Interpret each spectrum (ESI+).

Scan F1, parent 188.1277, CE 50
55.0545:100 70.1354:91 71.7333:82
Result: The ion is C9H18NO3+. This scan alone may not settle the call. Some main peaks are unassigned, so the spectrum may be mixed. Retention time: 155 s.

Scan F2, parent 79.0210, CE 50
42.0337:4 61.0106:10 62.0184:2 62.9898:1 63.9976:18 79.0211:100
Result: [M+H]+ of C2H6OS, probably Dimethyl sulfoxide, C[S+](C)[O-]. Retention time: 155 s.
Ranked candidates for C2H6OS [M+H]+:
- Dimethyl sulfoxide, C[S+](C)[O-], p=0.89
- other, p=0.11
Fragment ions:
- 61.0106 = C2H5S+ loss of H2O
- 62.9898 = CH3OS+ loss of CH4
- 79.0211 = precursor

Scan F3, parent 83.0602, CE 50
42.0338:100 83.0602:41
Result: The ion is C4H7N2+. This scan alone may not settle the call. Retention time: 155 s.
Fragment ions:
- 42.0338 = C2H4N+ loss of C2H3N
- 83.0602 = precursor

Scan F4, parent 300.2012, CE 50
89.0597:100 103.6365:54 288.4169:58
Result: The ion is C12H30NO7+. Another ion of the same compound would help confirm this. Some main peaks are unassigned, so the spectrum may be mixed. Retention time: 155 s.

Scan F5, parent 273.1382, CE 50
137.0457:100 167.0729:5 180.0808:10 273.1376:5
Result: The ion is C19H17N2+. This scan alone may not settle the call. Some main peaks are unassigned, so the spectrum may be mixed. The spectrum may be mixed. Retention time: 156 s.

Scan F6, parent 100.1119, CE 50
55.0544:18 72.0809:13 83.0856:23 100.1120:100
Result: Likely formula C6H13N ([M+H]+, ion C6H14N+). Class: Organonitrogen compounds. Retention time: 156 s.
Ranked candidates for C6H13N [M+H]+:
- Cyclohexylamine, NC1CCCCC1, p=0.12
- 2,2,3,3-tetramethylaziridine, CC1(C)NC1(C)C, p=0.04
- other, p=0.84
Fragment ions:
- 55.0544 = C4H7+ loss of C2H7N
- 72.0809 = C4H10N+ loss of C2H4
- 83.0856 = C6H11+ loss of NH3
- 100.1120 = precursor

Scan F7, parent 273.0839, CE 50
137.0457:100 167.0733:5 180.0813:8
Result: Tentative composition C10H9N8O2+. Retention time: 156 s.
Fragment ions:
- 137.0457 = C5H5N4O+

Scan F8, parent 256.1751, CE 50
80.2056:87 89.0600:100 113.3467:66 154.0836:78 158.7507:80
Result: The ion is C10H26NO6+. Another ion of the same compound would help confirm this. Retention time: 156 s.

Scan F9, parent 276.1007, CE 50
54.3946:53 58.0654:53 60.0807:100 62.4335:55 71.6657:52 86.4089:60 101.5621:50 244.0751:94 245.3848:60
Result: Tentative composition C10H18N3O4S+. Some main peaks are unassigned, so the spectrum may be mixed. Retention time: 157 s.

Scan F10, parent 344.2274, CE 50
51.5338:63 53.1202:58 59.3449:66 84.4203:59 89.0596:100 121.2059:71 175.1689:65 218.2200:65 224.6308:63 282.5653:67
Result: [M+NH4]+ of C14H30O8; best candidate, uncertain: heptaethylene glycol, OCCOCCOCCOCCOCCOCCOCCO. Some main peaks are unassigned, so the spectrum may be mixed. Retention time: 157 s.

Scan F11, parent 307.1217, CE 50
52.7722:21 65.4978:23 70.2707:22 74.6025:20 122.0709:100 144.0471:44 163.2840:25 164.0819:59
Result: Likely formula C14H19N4O2S ([M]+, ion C14H19N4O2S+). Retention time: 157 s.
Ranked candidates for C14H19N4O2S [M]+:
- CC(=O)Nc1nc(C)ncc1C[n+]1csc(CCO)c1C (in silico), p=0.20
- CC(=O)OCCc1sc[n+](Cc2cnc(C)nc2N)c1C, p=0.09
- CC(=O)Nc1ccc(C[n+]2csc(CCO)c2C)c(N)n1, p=0.03
- other, p=0.68
Fragment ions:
- 122.0709 = C6H8N3+
- 144.0471 = C6H10NOS+
- 164.0819 = C8H10N3O+

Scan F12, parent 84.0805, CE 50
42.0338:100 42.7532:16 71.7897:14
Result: The ion is C5H10N+. This scan alone may not settle the call. Retention time: 157 s.
Fragment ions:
- 42.0338 = C2H4N+ loss of C3H6

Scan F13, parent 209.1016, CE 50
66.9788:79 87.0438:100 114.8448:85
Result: Tentative composition C8H17O6+. Retention time: 157 s.

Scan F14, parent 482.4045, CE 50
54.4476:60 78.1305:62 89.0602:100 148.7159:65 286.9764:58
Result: Tentative composition C25H56NO7+. This scan alone may not settle the call. Some main peaks are unassigned, so the spectrum may be mixed. Retention time: 157 s.

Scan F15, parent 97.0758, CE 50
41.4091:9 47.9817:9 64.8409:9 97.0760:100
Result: The ion is C5H9N2+. This scan alone may not settle the call. Retention time: 157 s.

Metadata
MS platform: Thermo Orbitrap Exploris 240
Sample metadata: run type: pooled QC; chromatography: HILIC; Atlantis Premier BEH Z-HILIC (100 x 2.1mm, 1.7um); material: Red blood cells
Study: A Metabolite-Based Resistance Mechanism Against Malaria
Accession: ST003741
